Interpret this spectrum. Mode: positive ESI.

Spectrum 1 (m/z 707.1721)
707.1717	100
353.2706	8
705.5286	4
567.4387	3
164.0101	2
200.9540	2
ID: Likely siloxane background ion. A better scan would help confirm this. Eluted at 599 s.

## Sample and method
Source given for the study: food metagenome
MS platform: maXis
Preparation in this study: Ethanol extraction of food and beverage samples; C18 reversed-phase UHPLC; Bruker maXis Impact Q-TOF; positive polarity LC-MS/MS with ramped collision energies.
Method: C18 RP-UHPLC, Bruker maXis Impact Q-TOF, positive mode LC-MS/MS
Material: food and beverage
Extract: ethanol
Title: Global Foodomics dataset 3500
Tags: food
